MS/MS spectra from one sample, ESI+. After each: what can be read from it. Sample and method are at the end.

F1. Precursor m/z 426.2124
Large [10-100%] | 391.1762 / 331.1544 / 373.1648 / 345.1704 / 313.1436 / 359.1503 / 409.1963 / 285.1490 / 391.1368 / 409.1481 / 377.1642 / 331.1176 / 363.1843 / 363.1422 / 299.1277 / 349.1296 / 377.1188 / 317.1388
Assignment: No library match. No formula scored well. tR 383 s.

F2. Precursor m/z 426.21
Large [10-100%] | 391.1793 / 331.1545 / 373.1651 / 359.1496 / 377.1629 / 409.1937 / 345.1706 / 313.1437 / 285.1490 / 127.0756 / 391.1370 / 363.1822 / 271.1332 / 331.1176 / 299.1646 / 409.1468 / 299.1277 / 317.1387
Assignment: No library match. No formula scored well. Small ions: 127.0756 C7H11O2+. tR 392 s.

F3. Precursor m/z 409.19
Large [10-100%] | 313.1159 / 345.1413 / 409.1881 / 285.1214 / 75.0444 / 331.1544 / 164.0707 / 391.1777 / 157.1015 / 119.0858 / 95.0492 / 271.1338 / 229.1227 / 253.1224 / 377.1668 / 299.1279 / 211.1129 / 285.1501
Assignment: Probably not a sample metabolite as such: calcium adduct ion, CaC17H36NO5Cl+. Confidence 0.70. tR 393 s.

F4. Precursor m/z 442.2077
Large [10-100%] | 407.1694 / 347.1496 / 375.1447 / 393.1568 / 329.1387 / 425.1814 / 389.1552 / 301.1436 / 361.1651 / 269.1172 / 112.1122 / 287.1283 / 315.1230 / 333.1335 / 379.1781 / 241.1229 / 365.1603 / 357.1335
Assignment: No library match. No formula scored well. Small ions: 112.1122 C7H14N+. tR 398 s.

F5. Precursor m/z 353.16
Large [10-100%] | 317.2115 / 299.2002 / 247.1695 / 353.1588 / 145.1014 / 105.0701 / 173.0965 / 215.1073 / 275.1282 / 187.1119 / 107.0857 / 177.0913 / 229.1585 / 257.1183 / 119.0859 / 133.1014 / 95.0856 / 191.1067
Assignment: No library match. No formula scored well. Small ions: 145.1014 C11H13+, 133.1014 C10H13+, 119.0859 C9H11+, 107.0857 C8H11+, 105.0701 C8H9+, 95.0856 C7H11+. tR 400 s.

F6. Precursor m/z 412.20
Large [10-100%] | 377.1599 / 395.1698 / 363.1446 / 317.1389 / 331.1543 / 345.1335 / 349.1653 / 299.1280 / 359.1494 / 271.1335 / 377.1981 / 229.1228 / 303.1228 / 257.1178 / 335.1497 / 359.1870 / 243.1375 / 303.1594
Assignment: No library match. No formula scored well. tR 400 s.

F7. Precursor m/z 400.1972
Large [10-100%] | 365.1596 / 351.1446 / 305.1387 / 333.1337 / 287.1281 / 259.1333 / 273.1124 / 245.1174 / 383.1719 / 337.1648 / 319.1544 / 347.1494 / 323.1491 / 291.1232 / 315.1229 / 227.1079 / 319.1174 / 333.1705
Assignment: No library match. No formula scored well. tR 403 s.

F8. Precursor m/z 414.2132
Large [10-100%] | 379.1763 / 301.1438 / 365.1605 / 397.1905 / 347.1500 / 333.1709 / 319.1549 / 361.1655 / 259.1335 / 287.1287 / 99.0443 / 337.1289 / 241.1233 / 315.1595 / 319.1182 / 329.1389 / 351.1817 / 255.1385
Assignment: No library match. No formula scored well. Small ions: 99.0443 C5H7O2+. tR 404 s.

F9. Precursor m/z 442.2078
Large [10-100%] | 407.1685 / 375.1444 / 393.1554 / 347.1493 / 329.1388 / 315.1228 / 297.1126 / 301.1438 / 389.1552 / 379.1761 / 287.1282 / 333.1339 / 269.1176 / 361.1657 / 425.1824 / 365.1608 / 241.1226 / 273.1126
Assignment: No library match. No formula scored well. tR 405 s.

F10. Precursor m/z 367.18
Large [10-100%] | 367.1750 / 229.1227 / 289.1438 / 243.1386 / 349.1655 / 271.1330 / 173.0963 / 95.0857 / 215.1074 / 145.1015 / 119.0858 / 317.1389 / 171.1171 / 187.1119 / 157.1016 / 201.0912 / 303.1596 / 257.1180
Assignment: Probably not a sample metabolite as such: calcium adduct ion, CaC18H31O5+. Confidence 0.52. tR 406 s.

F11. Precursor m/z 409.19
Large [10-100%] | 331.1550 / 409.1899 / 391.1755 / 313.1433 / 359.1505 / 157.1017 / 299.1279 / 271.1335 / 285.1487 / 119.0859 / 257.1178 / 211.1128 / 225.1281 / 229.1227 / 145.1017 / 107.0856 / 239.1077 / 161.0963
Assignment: Probably not a sample metabolite as such: calcium adduct ion, CaC17H36NO5Cl+. A better scan would help confirm this. Confidence 0.78. tR 408 s.

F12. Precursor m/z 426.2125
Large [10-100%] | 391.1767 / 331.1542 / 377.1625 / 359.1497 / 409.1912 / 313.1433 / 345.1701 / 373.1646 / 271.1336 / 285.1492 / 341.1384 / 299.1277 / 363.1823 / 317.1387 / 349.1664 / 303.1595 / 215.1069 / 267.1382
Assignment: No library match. No formula scored well. tR 409 s.

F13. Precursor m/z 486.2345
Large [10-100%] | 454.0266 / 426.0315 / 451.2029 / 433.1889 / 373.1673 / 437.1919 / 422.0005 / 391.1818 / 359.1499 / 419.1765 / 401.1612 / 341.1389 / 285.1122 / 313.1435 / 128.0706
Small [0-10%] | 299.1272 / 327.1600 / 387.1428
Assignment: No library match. No formula scored well. Small ions: 128.0706 C6H10NO2+. tR 409 s.

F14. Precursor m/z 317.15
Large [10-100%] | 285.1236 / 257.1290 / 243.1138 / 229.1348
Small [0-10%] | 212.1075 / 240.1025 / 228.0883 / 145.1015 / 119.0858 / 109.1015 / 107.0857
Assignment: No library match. No formula scored well. tR 417 s.

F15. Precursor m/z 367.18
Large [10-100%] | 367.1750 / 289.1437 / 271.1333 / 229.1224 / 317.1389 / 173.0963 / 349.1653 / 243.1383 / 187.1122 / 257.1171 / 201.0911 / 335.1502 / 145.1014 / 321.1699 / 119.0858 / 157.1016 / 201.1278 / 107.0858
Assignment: Probably not a sample metabolite as such: calcium adduct ion, CaC18H31O5+. Confidence 0.52. tR 417 s.

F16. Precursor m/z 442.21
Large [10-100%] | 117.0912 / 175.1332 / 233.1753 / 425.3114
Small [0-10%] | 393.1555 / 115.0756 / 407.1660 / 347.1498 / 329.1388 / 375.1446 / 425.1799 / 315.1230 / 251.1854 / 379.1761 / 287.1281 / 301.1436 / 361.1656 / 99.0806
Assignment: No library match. No formula scored well. Small ions: 117.0912 C6H13O2+, 115.0756 C6H11O2+, 99.0806 C6H11O+. tR 420 s.

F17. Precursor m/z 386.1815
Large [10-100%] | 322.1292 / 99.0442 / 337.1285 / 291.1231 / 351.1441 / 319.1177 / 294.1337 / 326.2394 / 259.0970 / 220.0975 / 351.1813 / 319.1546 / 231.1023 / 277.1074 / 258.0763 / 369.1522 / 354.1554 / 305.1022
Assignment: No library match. No formula scored well. Small ions: 99.0442 C5H7O2+. tR 421 s.

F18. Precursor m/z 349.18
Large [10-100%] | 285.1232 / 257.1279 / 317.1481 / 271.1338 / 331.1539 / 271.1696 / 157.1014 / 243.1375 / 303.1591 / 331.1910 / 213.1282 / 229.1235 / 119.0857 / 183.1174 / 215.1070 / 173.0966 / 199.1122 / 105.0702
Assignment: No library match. No formula scored well. Small ions: 157.1014 C12H13+, 119.0857 C9H11+, 105.0702 C8H9+. tR 424 s.

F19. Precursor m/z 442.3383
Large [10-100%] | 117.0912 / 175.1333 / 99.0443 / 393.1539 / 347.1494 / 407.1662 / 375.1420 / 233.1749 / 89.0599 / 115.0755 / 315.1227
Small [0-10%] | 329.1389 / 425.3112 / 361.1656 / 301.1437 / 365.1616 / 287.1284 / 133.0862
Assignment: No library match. No formula scored well. Small ions: 133.0862 C6H13O3+, 117.0912 C6H13O2+, 115.0755 C6H11O2+, 99.0443 C5H7O2+, 89.0599 C4H9O2+. tR 425 s.

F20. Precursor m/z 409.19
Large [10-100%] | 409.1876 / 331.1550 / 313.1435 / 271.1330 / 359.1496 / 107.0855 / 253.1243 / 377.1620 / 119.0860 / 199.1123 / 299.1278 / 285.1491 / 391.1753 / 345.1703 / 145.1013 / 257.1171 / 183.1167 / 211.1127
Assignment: Probably not a sample metabolite as such: calcium adduct ion, CaC17H36NO5Cl+. Confidence 0.66. tR 428 s.

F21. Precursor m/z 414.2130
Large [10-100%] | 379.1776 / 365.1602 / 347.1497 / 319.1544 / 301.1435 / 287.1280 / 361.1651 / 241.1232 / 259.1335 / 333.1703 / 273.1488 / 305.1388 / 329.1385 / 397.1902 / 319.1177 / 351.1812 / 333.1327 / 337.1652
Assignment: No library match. No formula scored well. tR 428 s.

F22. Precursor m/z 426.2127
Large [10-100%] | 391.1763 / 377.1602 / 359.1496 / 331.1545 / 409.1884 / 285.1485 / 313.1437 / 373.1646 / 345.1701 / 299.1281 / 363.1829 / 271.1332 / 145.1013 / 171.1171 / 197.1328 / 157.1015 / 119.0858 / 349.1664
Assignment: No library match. No formula scored well. Small ions: 171.1171 C13H15+, 157.1015 C12H13+, 145.1013 C11H13+, 119.0858 C9H11+. tR 428 s.

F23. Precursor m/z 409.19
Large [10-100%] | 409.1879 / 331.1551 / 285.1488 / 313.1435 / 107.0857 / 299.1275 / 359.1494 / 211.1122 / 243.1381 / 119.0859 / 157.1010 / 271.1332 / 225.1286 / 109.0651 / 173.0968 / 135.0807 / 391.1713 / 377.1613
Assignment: Probably not a sample metabolite as such: calcium adduct ion, CaC17H36NO5Cl+. A better scan would help confirm this. Confidence 0.79. tR 434 s.

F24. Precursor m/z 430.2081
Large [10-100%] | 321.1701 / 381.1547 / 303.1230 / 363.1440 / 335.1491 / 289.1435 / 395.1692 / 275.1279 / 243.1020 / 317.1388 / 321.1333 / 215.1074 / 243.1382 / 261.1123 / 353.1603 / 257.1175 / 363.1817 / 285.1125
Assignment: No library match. No formula scored well. tR 440 s.

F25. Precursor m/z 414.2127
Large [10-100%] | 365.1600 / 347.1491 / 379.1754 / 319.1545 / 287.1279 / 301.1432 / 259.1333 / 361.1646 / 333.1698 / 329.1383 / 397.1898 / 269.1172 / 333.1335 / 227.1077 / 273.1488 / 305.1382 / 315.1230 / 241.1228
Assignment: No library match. No formula scored well. tR 441 s.

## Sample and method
Source given for the study: environmental samples
Acquired on: Q Exactive
Study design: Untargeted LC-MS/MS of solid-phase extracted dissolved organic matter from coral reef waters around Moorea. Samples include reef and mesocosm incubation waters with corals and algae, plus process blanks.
Setting: coral reef, Moorea
Material: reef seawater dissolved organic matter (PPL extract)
Extract: solid-phase extraction (PPL)
Project: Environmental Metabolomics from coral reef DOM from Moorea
